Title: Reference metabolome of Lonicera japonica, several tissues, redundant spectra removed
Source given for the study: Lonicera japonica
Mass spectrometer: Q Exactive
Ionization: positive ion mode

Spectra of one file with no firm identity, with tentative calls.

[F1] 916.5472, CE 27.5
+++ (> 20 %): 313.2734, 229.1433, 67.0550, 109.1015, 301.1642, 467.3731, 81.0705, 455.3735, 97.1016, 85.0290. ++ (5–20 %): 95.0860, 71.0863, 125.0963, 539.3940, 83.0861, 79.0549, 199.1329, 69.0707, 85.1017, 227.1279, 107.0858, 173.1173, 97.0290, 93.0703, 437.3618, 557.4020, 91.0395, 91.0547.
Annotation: Fragments with one fitting formula: 173.1173 C9H17O3+, 125.0963 C8H13O+, 109.1015 C8H13+, 107.0858 C8H11+, 97.1016 C7H13+, 97.0290 C5H5O2+, 95.0860 C7H11+, 93.0703 C7H9+, 91.0547 C7H7+, 91.0395 C3H7O3+, 85.1017 C6H13+, 85.0290 C4H5O2+, 83.0861 C6H11+, 81.0705 C6H9+.

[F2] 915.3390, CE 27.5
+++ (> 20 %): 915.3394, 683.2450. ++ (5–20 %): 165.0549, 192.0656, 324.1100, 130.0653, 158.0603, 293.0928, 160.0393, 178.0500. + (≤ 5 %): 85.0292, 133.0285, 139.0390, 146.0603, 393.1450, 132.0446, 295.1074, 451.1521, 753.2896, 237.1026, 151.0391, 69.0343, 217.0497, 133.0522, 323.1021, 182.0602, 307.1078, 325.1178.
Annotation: Precursor loses C6H10O5 to 753.2896. Fragments with one fitting formula: 139.0390 C7H7O3+, 130.0653 C9H8N+.

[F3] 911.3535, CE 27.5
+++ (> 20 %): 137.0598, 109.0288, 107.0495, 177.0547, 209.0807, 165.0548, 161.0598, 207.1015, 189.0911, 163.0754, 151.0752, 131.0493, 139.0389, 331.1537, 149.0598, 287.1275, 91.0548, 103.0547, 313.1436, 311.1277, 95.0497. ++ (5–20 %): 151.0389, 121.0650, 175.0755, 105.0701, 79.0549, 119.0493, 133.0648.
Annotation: Tentative composition C43H59O21+.
Peak assignments: 331.1537 C19H23O5+; 313.1436 C19H21O4+; 311.1277 C19H19O4+; 287.1275 C17H19O4+; 209.0807 C11H13O4+; 207.1015 C12H15O3+; 189.0911 C12H13O2+; 177.0547 C10H9O3+; 175.0755 C11H11O2+; 165.0548 C9H9O3+; 163.0754 C10H11O2+; 161.0598 C10H9O2+; 151.0752 C9H11O2+; 151.0389 C8H7O3+; 149.0598 C9H9O2+; 139.0389 C7H7O3+; 137.0598 C8H9O2+; 133.0648 C9H9O+; 131.0493 C9H7O+; 121.0650 C8H9O+; 119.0493 C8H7O+; 109.0288 C6H5O2+; 107.0495 C7H7O+; 105.0701 C8H9+; 103.0547 C8H7+; 95.0497 C6H7O+; 91.0548 C7H7+; 79.0549 C6H7+

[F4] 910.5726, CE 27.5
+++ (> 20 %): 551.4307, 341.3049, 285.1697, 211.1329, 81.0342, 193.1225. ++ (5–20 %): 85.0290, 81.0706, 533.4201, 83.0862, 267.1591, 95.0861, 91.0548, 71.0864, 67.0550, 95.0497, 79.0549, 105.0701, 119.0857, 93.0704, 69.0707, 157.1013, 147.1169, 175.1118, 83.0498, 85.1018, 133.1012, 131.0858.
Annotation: C45H84NO17+; most likely C45H80O17 as [M+NH4]+. No structure assigned.
Peak assignments: 551.4307 C33H59O6+; 533.4201 C33H57O5+; 341.3049 C21H41O3+; 285.1697 C15H25O5+; 267.1591 C15H23O4+; 211.1329 C12H19O3+; 193.1225 C12H17O2+; 175.1118 C12H15O+; 157.1013 C12H13+; 147.1169 C11H15+; 133.1012 C10H13+; 131.0858 C10H11+; 119.0857 C9H11+; 105.0701 C8H9+; 95.0861 C7H11+; 95.0497 C6H7O+; 93.0704 C7H9+; 91.0548 C7H7+; 85.1018 C6H13+; 85.0290 C4H5O2+; 83.0862 C6H11+; 83.0498 C5H7O+; 81.0706 C6H9+; 81.0342 C5H5O+; 79.0549 C6H7+; 71.0864 C5H11+; 69.0707 C5H9+; 67.0550 C5H7+

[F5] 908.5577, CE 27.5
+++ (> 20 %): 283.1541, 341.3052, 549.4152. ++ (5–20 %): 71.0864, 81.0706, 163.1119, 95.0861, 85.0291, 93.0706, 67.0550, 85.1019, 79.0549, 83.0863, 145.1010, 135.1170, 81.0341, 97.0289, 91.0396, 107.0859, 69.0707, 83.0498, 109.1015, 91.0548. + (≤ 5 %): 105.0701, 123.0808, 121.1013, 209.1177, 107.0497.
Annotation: C45H82NO17+; most likely C45H78O17 as [M+NH4]+. No structure assigned.
Peak assignments: 549.4152 C33H57O6+; 341.3052 C21H41O3+; 283.1541 C15H23O5+; 209.1177 C12H17O3+; 163.1119 C11H15O+; 145.1010 C11H13+; 135.1170 C10H15+; 123.0808 C8H11O+; 121.1013 C9H13+; 109.1015 C8H13+; 107.0859 C8H11+; 107.0497 C7H7O+; 105.0701 C8H9+; 97.0289 C5H5O2+; 95.0861 C7H11+; 93.0706 C7H9+; 91.0548 C7H7+; 91.0396 C3H7O3+; 85.1019 C6H13+; 85.0291 C4H5O2+; 83.0863 C6H11+; 83.0498 C5H7O+; 81.0706 C6H9+; 81.0341 C5H5O+; 79.0549 C6H7+; 71.0864 C5H11+; 69.0707 C5H9+; 67.0550 C5H7+

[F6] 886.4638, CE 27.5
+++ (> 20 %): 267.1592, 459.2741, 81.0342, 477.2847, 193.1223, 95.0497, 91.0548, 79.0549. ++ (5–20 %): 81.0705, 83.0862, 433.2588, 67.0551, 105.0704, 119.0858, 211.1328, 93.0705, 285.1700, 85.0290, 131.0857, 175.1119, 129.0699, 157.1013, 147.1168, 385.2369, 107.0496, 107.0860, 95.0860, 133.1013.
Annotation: Fragments with one fitting formula: 157.1013 C12H13+, 147.1168 C11H15+, 133.1013 C10H13+, 131.0857 C10H11+, 129.0699 C10H9+, 119.0858 C9H11+, 107.0860 C8H11+, 107.0496 C7H7O+, 105.0704 C8H9+, 95.0860 C7H11+, 95.0497 C6H7O+, 93.0705 C7H9+, 91.0548 C7H7+, 85.0290 C4H5O2+, 83.0862 C6H11+, 81.0705 C6H9+, 81.0342 C5H5O+, 79.0549 C6H7+.

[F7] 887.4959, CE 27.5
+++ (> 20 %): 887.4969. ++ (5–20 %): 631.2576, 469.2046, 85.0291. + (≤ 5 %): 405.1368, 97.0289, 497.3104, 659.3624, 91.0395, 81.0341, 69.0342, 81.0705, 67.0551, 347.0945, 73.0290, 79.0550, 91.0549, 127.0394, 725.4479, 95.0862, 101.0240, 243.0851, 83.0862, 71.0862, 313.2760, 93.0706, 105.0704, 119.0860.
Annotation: C43H76NaO17+; most likely C43H76O17 as [M+Na]+. No structure assigned.
Peak assignments: 887.4969 precursor; 659.3624 C31H56NaO13+; 631.2576 C27H44NaO15+; 469.2046 C21H34NaO10+; 405.1368 C15H26NaO11+; 243.0851 C9H16NaO6+; 127.0394 C6H7O3+; 119.0860 C9H11+; 105.0704 C8H9+; 101.0240 C4H5O3+; 97.0289 C5H5O2+; 95.0862 C7H11+; 93.0706 C7H9+; 91.0549 C7H7+; 91.0395 C3H7O3+; 85.0291 C4H5O2+; 83.0862 C6H11+; 81.0705 C6H9+; 81.0341 C5H5O+; 79.0550 C6H7+; 73.0290 C3H5O2+; 71.0862 C5H11+; 69.0342 C4H5O+; 67.0551 C5H7+

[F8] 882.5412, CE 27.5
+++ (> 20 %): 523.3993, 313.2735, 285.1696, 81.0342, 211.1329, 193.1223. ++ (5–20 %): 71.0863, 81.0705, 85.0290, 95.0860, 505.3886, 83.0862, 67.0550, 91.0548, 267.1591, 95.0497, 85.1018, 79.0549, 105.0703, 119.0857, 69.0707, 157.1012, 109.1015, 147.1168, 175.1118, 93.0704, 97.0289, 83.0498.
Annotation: C43H80NO17+; most likely C43H76O17 as [M+NH4]+. No structure assigned.
Peak assignments: 523.3993 C31H55O6+; 505.3886 C31H53O5+; 313.2735 C19H37O3+; 285.1696 C15H25O5+; 267.1591 C15H23O4+; 211.1329 C12H19O3+; 193.1223 C12H17O2+; 175.1118 C12H15O+; 157.1012 C12H13+; 147.1168 C11H15+; 119.0857 C9H11+; 109.1015 C8H13+; 105.0703 C8H9+; 97.0289 C5H5O2+; 95.0860 C7H11+; 95.0497 C6H7O+; 93.0704 C7H9+; 91.0548 C7H7+; 85.1018 C6H13+; 85.0290 C4H5O2+; 83.0862 C6H11+; 83.0498 C5H7O+; 81.0705 C6H9+; 81.0342 C5H5O+; 79.0549 C6H7+; 71.0863 C5H11+; 69.0707 C5H9+; 67.0550 C5H7+

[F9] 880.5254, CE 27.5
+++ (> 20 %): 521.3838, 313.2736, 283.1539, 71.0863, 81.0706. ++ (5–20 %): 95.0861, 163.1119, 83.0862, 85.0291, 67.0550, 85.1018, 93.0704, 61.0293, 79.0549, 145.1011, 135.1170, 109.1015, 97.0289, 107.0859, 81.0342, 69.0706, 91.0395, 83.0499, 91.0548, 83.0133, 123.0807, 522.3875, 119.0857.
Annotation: C43H78NO17+; most likely C43H74O17 as [M+NH4]+. No structure assigned.
Peak assignments: 521.3838 C31H53O6+; 313.2736 C19H37O3+; 283.1539 C15H23O5+; 163.1119 C11H15O+; 145.1011 C11H13+; 135.1170 C10H15+; 123.0807 C8H11O+; 119.0857 C9H11+; 109.1015 C8H13+; 107.0859 C8H11+; 97.0289 C5H5O2+; 95.0861 C7H11+; 93.0704 C7H9+; 91.0548 C7H7+; 91.0395 C3H7O3+; 85.1018 C6H13+; 85.0291 C4H5O2+; 83.0862 C6H11+; 83.0499 C5H7O+; 83.0133 C4H3O2+; 81.0706 C6H9+; 81.0342 C5H5O+; 79.0549 C6H7+; 71.0863 C5H11+; 69.0706 C5H9+; 67.0550 C5H7+; 61.0293 C2H5O2+

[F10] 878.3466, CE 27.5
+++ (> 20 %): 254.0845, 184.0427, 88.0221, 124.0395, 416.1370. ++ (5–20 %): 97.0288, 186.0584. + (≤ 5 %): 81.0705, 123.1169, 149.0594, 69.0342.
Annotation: Fragments with one fitting formula: 124.0395 C6H6NO2+, 97.0288 C5H5O2+.

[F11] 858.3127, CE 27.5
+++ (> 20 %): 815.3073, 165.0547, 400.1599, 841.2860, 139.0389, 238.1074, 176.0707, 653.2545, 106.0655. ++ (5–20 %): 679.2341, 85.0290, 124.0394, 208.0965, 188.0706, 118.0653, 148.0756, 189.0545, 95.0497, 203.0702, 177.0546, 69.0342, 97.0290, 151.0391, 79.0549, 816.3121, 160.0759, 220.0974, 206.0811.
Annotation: Precursor loses HNCO to 815.3073. Fragments with one fitting formula: 148.0756 C9H10NO+, 139.0389 C7H7O3+, 124.0394 C6H6NO2+, 118.0653 C8H8N+, 106.0655 C7H8N+, 97.0290 C5H5O2+, 95.0497 C6H7O+, 85.0290 C4H5O2+, 79.0549 C6H7+.

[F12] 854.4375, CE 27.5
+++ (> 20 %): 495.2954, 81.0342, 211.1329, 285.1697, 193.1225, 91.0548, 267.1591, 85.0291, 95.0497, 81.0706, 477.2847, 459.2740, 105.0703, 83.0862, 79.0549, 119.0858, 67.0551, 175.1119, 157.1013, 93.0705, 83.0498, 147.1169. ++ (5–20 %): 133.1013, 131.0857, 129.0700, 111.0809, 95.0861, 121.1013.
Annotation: Tentative composition C39H68NO19+.
Peak assignments: 495.2954 C27H43O8+; 477.2847 C27H41O7+; 459.2740 C27H39O6+; 285.1697 C15H25O5+; 267.1591 C15H23O4+; 211.1329 C12H19O3+; 193.1225 C12H17O2+; 175.1119 C12H15O+; 157.1013 C12H13+; 147.1169 C11H15+; 133.1013 C10H13+; 131.0857 C10H11+; 129.0700 C10H9+; 121.1013 C9H13+; 119.0858 C9H11+; 111.0809 C7H11O+; 105.0703 C8H9+; 95.0861 C7H11+; 95.0497 C6H7O+; 93.0705 C7H9+; 91.0548 C7H7+; 85.0291 C4H5O2+; 83.0862 C6H11+; 83.0498 C5H7O+; 81.0706 C6H9+; 81.0342 C5H5O+; 79.0549 C6H7+; 67.0551 C5H7+

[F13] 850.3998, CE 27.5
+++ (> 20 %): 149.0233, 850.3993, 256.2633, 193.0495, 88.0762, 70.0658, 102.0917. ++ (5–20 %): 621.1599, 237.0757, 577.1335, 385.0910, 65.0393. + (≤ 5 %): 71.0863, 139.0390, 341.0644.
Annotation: Fragments with one fitting formula: 102.0917 C5H12NO+, 88.0762 C4H10NO+.

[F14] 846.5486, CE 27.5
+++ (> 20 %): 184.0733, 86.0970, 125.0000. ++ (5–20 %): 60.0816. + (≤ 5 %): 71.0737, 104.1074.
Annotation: A weak lead: PC 36:4;O4, C44H80NO12P, [M+H]+.
Peak assignments: 184.0733 C5H15NO4P+; 125.0000 C2H6O4P+; 86.0970 C5H12N+; 60.0816 C3H10N+

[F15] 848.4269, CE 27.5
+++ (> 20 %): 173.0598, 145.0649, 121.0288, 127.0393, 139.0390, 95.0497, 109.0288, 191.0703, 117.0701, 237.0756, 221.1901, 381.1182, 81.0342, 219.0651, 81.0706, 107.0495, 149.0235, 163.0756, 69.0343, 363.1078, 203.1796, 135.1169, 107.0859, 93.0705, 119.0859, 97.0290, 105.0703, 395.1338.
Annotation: Tentative composition C40H66NO18+.
Peak assignments: 395.1338 C19H23O9+; 381.1182 C18H21O9+; 363.1078 C18H19O8+; 237.0756 C12H13O5+; 221.1901 C15H25O+; 219.0651 C12H11O4+; 203.1796 C15H23+; 191.0703 C11H11O3+; 173.0598 C11H9O2+; 163.0756 C10H11O2+; 149.0235 C8H5O3+; 145.0649 C10H9O+; 139.0390 C7H7O3+; 135.1169 C10H15+; 127.0393 C6H7O3+; 121.0288 C7H5O2+; 119.0859 C9H11+; 117.0701 C9H9+; 109.0288 C6H5O2+; 107.0859 C8H11+; 107.0495 C7H7O+; 105.0703 C8H9+; 97.0290 C5H5O2+; 95.0497 C6H7O+; 93.0705 C7H9+; 81.0706 C6H9+; 81.0342 C5H5O+; 69.0343 C4H5O+

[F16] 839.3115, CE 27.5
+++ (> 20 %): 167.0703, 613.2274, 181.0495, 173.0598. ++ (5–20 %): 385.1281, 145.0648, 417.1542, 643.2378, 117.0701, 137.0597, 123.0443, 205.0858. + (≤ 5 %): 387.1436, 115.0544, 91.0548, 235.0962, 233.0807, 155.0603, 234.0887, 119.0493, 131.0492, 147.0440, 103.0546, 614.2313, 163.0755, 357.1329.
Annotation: C43H51O17+; most likely C43H50O17 as [M+H]+. No structure assigned.
Peak assignments: 613.2274 C32H37O12+; 417.1542 C22H25O8+; 387.1436 C21H23O7+; 385.1281 C21H21O7+; 235.0962 C13H15O4+; 233.0807 C13H13O4+; 205.0858 C12H13O3+; 181.0495 C9H9O4+; 173.0598 C11H9O2+; 167.0703 C9H11O3+; 145.0648 C10H9O+; 137.0597 C8H9O2+; 123.0443 C7H7O2+; 117.0701 C9H9+; 115.0544 C9H7+; 91.0548 C7H7+
Ranked candidates for C43H50O17 [M+H]+: COc1cc(C(O)C(CO)Oc2c(OC)cc(C3OCC4C(c5cc(OC)c(OC(CO)C(=O)c6cc(OC)c(O)c(OC)c6)c(OC)c5)OCC34)cc2OC)ccc1O (in silico) 7%; COc1cc(C(=O)C(CO)Oc2c(OC)cc(C(O)C(CO)Oc3c(OC)cc(C4OCC5C(c6cc(OC)c(O)c(OC)c6)OCC45)cc3OC)cc2OC)ccc1O (in silico) 3%; something else 90%

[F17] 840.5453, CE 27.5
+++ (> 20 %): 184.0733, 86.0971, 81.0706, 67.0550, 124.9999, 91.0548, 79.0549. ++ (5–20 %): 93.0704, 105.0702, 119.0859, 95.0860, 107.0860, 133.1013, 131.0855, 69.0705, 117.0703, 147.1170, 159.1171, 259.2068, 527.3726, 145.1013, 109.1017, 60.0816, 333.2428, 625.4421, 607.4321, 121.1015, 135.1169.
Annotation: Fragments with one fitting formula: 159.1171 C12H15+, 147.1170 C11H15+, 145.1013 C11H13+, 135.1169 C10H15+, 133.1013 C10H13+, 131.0855 C10H11+, 121.1015 C9H13+, 119.0859 C9H11+, 117.0703 C9H9+, 109.1017 C8H13+, 107.0860 C8H11+, 105.0702 C8H9+, 95.0860 C7H11+, 93.0704 C7H9+, 91.0548 C7H7+, 86.0971 C5H12N+, 81.0706 C6H9+, 79.0549 C6H7+, 69.0705 C5H9+.

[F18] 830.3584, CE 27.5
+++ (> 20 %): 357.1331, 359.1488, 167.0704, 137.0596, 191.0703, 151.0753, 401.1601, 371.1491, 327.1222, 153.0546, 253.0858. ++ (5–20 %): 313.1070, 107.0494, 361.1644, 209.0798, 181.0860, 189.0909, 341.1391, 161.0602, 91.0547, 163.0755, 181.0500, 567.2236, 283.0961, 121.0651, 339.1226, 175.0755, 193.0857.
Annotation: Fragments with one fitting formula: 153.0546 C8H9O3+, 121.0651 C8H9O+, 107.0494 C7H7O+, 91.0547 C7H7+.

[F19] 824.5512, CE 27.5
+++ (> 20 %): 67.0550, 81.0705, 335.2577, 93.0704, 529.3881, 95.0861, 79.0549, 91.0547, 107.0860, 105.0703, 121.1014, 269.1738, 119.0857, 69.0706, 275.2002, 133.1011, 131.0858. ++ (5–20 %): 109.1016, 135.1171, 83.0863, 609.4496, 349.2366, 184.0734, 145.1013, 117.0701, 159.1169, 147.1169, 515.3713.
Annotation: Fragments with one fitting formula: 159.1169 C12H15+, 147.1169 C11H15+, 145.1013 C11H13+, 135.1171 C10H15+, 133.1011 C10H13+, 131.0858 C10H11+, 121.1014 C9H13+, 119.0857 C9H11+, 117.0701 C9H9+, 109.1016 C8H13+, 107.0860 C8H11+, 105.0703 C8H9+, 95.0861 C7H11+, 93.0704 C7H9+, 91.0547 C7H7+, 81.0705 C6H9+, 79.0549 C6H7+.
